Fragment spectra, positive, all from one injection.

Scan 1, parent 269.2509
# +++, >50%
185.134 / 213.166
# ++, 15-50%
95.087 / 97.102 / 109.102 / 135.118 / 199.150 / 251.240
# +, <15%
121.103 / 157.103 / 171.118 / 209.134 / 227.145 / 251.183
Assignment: Not annotated. It comes off at 1525 s.

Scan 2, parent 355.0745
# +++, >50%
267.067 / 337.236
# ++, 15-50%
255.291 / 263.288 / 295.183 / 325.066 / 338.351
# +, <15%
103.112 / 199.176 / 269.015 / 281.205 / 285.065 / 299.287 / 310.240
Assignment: Precursor loses CH2O to 325.066. Fragments with one fitting formula: 103.112 C6H15O+. It comes off at 1559 s.

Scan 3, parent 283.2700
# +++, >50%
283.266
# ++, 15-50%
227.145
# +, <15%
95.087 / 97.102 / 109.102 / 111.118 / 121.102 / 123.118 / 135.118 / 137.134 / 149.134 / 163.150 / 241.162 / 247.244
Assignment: No confident match or formula. It comes off at 1464 s.

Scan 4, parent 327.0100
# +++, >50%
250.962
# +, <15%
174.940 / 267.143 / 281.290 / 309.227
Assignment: Tentative composition C9H19Cl3O4P+. A better scan would help confirm this. It comes off at 1418 s.

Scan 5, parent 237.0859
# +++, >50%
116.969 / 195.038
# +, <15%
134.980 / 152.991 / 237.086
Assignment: Likely calcium adduct ion: CaC8H21O3S+. Estimated probability 0.93. It comes off at 1528 s.

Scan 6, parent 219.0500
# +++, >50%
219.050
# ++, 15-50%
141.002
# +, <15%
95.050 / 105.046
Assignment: Fragments with one fitting formula: 95.050 C6H7O+. It comes off at 1427 s.

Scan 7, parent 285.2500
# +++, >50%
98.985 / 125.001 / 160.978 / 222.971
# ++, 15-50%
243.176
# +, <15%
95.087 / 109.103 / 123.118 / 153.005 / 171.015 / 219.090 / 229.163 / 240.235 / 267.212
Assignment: Unknown. It comes off at 1438 s.

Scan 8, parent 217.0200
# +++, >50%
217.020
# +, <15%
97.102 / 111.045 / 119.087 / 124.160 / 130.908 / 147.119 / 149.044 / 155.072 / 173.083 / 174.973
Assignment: Precursor loses C3H6 to 174.973. It comes off at 1649 s.

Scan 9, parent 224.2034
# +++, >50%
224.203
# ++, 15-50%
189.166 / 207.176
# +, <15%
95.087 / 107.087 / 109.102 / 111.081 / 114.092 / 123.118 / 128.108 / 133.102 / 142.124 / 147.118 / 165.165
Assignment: Fragments with one fitting formula: 165.165 C12H21+, 142.124 C8H16NO+, 128.108 C7H14NO+, 123.118 C9H15+, 114.092 C6H12NO+, 111.081 C7H11O+, 109.102 C8H13+, 95.087 C7H11+. It comes off at 1625 s.

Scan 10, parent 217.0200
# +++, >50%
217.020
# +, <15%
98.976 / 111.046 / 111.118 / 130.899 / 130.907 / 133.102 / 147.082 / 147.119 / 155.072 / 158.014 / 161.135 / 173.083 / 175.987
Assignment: Fragments with one fitting formula: 111.046 C6H7O2+. It comes off at 1531 s.

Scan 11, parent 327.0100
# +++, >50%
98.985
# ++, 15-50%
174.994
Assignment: Tentative composition C9H19Cl3O4P+. It comes off at 1542 s.

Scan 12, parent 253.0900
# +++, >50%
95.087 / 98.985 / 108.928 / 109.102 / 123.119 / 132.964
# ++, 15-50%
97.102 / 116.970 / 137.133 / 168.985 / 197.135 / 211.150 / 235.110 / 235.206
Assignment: Fragments with one fitting formula: 123.119 C9H15+, 109.102 C8H13+, 97.102 C7H13+, 95.087 C7H11+. It comes off at 1447 s.

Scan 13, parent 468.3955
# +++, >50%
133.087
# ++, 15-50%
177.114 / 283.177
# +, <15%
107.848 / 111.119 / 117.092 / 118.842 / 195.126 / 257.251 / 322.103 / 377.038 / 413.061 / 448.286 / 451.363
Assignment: Fragments with one fitting formula: 133.087 C6H13O3+, 117.092 C6H13O2+. It comes off at 1444 s.

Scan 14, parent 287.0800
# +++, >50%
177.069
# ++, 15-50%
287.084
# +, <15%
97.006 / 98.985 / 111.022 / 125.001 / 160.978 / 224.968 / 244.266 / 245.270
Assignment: Formula candidates: C11H16N2O5P+ (score 0.46, explains 54%). It comes off at 1517 s.

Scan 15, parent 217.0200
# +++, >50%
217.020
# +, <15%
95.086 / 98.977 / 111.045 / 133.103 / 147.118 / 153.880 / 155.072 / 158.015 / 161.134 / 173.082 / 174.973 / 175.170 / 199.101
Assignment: Unassigned. It comes off at 1470 s.

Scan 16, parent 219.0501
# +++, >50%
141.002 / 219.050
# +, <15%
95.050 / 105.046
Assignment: Fragments with one fitting formula: 95.050 C6H7O+. It comes off at 1489 s.

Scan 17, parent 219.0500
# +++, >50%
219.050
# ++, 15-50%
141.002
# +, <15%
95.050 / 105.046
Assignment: Fragments with one fitting formula: 95.050 C6H7O+. It comes off at 1549 s.

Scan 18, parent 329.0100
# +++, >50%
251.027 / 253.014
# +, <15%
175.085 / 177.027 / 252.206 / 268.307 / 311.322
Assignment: Reads as inorganic or metal-containing ion. A better scan would help confirm this. Estimated probability 0.78. It comes off at 1518 s.

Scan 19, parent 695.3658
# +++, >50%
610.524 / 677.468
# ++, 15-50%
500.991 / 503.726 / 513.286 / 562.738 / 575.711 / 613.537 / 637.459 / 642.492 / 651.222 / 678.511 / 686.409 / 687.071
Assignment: Tentative composition C36H55O13+. Much of the strong signal is not assigned to this ion. It comes off at 1649 s.

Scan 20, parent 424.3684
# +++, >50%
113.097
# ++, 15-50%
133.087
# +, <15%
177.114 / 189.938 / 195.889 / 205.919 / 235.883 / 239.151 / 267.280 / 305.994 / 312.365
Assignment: Fragments with one fitting formula: 133.087 C6H13O3+, 113.097 C7H13O+. It comes off at 1454 s.

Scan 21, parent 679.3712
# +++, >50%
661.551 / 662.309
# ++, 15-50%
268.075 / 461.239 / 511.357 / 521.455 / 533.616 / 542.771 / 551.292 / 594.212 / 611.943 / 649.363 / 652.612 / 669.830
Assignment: Tentative composition C36H55O12+. Much of the strong signal is not assigned to this ion. It comes off at 1603 s.

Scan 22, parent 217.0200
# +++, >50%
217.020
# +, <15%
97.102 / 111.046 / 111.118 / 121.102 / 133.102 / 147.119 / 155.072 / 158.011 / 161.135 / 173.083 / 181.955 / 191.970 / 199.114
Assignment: No annotation. It comes off at 1410 s.

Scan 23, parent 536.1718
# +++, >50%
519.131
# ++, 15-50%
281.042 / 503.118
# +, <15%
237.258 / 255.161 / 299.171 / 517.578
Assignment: Reads as siloxane background ion. A better scan would help confirm this. Estimated probability 0.93. It comes off at 1519 s.

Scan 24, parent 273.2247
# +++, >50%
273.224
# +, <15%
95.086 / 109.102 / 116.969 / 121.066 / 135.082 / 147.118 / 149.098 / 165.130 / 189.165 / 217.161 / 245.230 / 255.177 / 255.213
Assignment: Fragments with one fitting formula: 149.098 C10H13O+, 147.118 C11H15+. It comes off at 1522 s.

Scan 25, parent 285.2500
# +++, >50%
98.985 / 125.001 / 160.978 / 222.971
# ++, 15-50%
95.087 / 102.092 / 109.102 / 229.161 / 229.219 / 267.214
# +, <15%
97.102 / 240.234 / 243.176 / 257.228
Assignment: Unknown. It comes off at 1508 s.

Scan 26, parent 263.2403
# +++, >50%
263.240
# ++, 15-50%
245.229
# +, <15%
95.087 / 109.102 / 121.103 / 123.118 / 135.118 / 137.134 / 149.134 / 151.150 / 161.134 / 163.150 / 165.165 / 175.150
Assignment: Fragments with one fitting formula: 165.165 C12H21+, 163.150 C12H19+, 161.134 C12H17+, 151.150 C11H19+, 149.134 C11H17+, 137.134 C10H17+, 135.118 C10H15+. It comes off at 1443 s.

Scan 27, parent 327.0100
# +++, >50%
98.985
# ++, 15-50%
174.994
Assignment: Tentative composition C9H19Cl3O4P+. Likely class: Organic phosphoric acids and derivatives. Estimated probability 0.88. It comes off at 1651 s.
Possible structures for C9H18Cl3O4P [M+H]+ (probability): Tris(1-chloro-2-propyl)phosphate, CC(CCl)OP(=O)(OC(C)CCl)OC(C)CCl 0.30; Tris(2-chloropropyl) phosphate, CC(Cl)COP(=O)(OCC(C)Cl)OCC(C)Cl 0.04; other 0.66

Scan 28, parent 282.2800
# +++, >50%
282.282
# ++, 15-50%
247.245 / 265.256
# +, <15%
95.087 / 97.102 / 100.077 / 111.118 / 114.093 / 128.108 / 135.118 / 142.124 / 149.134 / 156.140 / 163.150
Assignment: Tentatively the lipid FA 18:1 amide (C18H35NO, [M+H]+). Estimated probability 0.53. It comes off at 1568 s.

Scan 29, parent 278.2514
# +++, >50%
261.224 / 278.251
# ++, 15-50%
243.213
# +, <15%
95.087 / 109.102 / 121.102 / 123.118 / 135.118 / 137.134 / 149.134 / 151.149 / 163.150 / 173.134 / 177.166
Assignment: Tentative composition C18H32NO+. Estimated probability 0.80. It comes off at 1541 s.

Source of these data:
Organism or sample type: Mus musculus
Instrument: LTQ Orbitrap Velos
Preparation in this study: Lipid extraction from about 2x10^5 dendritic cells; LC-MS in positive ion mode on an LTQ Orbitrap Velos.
Material: dendritic cells
Treatment: West Nile virus wild type (WNV-NY)
Method: lipidomics, positive mode, LTQ Orbitrap Velos
Time: 8 h
Title: Mouse dendritic cell lipidome response to wild-type West Nile virus (WNV-NY)
